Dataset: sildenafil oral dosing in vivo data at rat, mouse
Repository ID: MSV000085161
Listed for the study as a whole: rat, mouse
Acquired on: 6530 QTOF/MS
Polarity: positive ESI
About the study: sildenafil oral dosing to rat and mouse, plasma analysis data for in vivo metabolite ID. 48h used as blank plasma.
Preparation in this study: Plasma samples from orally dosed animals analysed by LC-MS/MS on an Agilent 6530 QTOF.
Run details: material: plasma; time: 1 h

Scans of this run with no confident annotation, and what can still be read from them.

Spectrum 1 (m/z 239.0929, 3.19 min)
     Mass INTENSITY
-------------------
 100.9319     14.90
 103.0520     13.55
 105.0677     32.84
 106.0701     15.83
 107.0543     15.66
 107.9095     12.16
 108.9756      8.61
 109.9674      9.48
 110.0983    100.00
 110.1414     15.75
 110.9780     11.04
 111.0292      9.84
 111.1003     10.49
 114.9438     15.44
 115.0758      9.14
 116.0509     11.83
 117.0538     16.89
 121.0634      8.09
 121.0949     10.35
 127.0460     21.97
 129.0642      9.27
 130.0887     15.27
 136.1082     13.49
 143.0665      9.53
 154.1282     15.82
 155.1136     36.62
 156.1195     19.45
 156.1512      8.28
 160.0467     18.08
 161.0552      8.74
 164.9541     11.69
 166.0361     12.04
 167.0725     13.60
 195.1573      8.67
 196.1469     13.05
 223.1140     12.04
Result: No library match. No confident formula. By mass alone: 115.0758 C6H11O2+.

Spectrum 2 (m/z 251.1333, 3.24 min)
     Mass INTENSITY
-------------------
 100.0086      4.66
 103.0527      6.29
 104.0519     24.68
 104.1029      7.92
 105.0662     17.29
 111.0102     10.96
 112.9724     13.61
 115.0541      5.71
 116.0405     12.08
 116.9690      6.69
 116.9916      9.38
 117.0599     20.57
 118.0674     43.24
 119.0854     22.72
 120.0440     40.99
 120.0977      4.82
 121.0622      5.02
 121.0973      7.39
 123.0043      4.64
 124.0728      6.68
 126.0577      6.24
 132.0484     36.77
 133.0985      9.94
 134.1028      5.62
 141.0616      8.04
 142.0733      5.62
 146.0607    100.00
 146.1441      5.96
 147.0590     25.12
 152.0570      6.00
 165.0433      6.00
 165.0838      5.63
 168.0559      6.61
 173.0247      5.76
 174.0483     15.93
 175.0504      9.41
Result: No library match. No confident formula. By mass alone: 121.0973 C4H13N2O2+.

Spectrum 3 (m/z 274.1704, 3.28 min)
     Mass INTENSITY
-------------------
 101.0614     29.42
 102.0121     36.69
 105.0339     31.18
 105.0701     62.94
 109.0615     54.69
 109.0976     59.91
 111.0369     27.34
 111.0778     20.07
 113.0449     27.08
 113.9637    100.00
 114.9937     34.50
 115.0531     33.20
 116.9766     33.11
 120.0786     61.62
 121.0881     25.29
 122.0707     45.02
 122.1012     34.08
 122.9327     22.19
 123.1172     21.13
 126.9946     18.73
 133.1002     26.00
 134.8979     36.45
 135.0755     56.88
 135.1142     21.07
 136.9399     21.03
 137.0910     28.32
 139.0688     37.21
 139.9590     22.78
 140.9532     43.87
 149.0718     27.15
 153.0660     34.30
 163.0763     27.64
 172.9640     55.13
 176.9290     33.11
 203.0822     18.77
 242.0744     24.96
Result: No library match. No confident formula.

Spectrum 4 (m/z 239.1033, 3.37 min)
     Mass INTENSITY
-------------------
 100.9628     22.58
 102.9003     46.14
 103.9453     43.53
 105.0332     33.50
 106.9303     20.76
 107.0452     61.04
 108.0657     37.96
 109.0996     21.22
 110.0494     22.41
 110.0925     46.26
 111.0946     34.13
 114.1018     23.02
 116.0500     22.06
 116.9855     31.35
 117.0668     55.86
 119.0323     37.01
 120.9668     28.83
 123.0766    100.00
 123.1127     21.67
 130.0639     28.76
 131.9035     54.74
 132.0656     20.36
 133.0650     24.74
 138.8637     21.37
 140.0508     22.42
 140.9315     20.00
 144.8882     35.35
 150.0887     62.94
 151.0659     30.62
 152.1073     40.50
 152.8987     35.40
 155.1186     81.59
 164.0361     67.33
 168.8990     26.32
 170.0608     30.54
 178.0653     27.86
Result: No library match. No confident formula. By mass alone: 152.1073 C9H14NO+, 132.0656 C5H10NO3+, 116.0500 C8H6N+.

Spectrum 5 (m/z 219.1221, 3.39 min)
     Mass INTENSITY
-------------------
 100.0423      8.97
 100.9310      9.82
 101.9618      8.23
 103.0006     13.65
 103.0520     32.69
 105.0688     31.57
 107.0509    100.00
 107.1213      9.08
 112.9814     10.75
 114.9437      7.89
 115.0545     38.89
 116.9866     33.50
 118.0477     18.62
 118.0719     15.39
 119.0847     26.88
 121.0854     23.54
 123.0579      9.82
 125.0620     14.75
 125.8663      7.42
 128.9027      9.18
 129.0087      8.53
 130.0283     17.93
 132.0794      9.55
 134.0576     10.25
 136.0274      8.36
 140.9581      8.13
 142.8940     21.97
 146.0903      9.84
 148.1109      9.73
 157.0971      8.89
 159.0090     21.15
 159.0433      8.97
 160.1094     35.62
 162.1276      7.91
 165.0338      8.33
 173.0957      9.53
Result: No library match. No confident formula. By mass alone: 121.0854 C5H13O3+, 115.0545 C9H7+.

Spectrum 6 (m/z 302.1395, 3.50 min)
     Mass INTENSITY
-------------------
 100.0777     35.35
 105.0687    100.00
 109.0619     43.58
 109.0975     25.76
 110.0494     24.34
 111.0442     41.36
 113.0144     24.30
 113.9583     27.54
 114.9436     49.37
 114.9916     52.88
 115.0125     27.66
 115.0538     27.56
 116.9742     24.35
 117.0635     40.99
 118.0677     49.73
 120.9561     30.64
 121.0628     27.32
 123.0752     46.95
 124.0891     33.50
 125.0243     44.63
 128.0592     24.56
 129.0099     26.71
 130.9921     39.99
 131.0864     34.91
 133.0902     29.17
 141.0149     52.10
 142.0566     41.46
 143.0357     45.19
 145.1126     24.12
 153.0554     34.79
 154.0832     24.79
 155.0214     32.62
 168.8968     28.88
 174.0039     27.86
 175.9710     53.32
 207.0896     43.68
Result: Tentative composition C17H20NO4+. Some main peaks are unassigned, so the spectrum may be mixed.

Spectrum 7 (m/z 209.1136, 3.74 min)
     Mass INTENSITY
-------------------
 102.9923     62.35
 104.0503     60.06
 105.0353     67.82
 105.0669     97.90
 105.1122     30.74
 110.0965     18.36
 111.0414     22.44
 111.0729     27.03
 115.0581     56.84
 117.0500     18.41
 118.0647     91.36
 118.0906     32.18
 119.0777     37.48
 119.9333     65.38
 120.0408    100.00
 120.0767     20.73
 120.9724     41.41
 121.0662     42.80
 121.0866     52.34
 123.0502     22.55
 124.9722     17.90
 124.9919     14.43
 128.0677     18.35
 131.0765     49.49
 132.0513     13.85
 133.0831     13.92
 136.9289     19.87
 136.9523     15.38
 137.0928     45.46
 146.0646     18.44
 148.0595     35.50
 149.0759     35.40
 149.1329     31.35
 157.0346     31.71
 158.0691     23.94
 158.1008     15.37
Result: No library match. No confident formula. By mass alone: 121.0866 C5H13O3+.

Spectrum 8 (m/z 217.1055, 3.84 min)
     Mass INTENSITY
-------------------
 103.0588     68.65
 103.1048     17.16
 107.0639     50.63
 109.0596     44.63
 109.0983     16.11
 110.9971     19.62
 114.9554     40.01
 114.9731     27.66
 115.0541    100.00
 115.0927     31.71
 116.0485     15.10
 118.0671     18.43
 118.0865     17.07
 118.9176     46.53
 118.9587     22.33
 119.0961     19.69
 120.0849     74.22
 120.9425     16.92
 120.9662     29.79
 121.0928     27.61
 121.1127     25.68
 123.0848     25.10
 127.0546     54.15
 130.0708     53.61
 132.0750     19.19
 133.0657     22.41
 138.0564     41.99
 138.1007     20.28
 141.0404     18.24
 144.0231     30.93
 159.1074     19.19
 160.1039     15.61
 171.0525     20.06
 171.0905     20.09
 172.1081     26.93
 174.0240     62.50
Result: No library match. No confident formula. By mass alone: 172.1081 C7H14N3O2+, 127.0546 C10H7+, 115.0541 C9H7+.

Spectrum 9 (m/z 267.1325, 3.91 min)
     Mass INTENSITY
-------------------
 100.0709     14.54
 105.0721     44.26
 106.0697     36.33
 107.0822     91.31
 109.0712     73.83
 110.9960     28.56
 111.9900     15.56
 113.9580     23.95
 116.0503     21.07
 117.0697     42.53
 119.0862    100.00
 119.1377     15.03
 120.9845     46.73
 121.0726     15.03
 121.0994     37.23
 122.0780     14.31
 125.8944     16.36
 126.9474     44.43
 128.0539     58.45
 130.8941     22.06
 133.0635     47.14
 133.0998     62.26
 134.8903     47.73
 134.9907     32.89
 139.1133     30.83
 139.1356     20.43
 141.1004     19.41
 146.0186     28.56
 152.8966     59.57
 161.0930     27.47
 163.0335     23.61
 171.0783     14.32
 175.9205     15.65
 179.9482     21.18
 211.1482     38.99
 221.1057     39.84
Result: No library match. No confident formula. By mass alone: 117.0697 C9H9+.

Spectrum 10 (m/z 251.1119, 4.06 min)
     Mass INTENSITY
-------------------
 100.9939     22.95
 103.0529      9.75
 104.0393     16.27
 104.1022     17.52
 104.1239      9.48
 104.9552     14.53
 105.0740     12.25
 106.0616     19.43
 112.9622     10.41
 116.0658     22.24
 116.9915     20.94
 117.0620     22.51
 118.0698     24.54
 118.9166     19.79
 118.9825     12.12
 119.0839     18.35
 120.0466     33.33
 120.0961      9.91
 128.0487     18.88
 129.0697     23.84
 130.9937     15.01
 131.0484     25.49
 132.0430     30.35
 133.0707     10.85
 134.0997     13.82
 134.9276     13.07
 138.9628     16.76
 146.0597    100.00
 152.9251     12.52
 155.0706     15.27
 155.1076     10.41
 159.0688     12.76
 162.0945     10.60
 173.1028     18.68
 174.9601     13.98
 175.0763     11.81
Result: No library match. No confident formula. By mass alone: 173.1028 C6H13N4O2+.

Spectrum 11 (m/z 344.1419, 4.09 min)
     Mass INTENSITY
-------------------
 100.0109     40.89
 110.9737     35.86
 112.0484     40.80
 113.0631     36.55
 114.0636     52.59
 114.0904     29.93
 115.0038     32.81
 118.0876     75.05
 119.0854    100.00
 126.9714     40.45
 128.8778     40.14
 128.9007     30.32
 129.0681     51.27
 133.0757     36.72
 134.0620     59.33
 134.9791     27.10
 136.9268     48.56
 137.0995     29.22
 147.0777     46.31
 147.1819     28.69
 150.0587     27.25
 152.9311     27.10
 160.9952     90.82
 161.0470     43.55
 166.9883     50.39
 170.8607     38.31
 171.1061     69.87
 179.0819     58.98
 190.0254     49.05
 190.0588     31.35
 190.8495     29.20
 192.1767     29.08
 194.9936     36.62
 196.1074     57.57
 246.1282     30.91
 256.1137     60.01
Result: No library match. No confident formula. By mass alone: 133.0757 C8H9N2+, 119.0854 C9H11+.

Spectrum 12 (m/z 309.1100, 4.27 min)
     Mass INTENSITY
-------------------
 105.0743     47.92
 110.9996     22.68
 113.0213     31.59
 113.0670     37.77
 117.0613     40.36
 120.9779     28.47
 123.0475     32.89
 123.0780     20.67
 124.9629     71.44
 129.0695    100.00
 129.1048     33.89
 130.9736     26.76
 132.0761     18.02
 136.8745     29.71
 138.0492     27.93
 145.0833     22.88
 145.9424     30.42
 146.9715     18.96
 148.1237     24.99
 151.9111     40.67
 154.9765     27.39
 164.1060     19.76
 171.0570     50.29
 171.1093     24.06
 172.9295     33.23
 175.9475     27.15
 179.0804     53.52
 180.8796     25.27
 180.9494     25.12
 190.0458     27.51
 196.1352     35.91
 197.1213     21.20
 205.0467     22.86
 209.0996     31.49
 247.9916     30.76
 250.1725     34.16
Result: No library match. No confident formula. By mass alone: 129.0695 C10H9+.

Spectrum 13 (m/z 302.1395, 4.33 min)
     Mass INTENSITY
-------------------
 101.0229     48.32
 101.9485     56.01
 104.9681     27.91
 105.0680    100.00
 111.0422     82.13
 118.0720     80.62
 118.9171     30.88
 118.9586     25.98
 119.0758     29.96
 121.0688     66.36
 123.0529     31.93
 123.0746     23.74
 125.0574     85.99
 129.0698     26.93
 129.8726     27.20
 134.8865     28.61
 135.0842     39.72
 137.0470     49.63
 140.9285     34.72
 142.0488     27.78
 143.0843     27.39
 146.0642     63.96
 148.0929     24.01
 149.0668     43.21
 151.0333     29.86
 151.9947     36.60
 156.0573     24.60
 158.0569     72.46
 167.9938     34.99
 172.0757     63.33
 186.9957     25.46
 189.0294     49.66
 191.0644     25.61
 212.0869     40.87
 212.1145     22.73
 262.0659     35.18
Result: Tentative composition C17H20NO4+. Some main peaks are unassigned, so the spectrum may be mixed.

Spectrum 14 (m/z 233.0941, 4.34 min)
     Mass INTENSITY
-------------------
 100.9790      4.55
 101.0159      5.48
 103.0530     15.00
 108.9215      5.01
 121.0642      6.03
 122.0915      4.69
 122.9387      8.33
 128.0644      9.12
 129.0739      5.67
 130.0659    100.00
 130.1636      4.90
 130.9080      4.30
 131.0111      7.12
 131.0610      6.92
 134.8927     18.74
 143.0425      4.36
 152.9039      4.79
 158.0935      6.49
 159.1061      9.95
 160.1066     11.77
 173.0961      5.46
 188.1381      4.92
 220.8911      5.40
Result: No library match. No confident formula. By mass alone: 131.0610 C8H7N2+, 130.0659 C9H8N+.

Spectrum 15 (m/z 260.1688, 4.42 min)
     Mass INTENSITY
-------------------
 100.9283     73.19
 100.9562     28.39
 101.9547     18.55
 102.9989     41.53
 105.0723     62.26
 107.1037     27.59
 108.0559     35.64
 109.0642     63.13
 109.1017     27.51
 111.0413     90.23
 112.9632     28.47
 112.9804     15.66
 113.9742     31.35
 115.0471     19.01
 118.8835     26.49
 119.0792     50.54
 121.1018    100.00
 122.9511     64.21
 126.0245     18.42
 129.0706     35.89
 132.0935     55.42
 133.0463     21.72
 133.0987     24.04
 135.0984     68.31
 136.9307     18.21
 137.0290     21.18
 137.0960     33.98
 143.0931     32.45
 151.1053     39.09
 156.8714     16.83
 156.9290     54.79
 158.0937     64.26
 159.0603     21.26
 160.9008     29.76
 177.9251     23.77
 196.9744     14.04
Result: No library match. No confident formula. By mass alone: 109.1017 C8H13+.

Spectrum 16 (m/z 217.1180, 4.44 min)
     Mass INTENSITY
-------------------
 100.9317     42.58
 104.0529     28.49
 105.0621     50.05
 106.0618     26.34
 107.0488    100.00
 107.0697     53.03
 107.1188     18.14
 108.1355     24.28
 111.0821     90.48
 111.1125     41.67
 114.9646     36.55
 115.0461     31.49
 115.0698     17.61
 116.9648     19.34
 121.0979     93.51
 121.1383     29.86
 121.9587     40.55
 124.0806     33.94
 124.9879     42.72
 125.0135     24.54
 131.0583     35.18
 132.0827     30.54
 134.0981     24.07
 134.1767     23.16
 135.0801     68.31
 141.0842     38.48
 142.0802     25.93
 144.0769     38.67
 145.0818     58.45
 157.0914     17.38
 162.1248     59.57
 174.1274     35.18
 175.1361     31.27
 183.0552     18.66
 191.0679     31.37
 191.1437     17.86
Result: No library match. No confident formula. By mass alone: 144.0769 C5H10N3O2+, 107.0697 C4H11O3+.
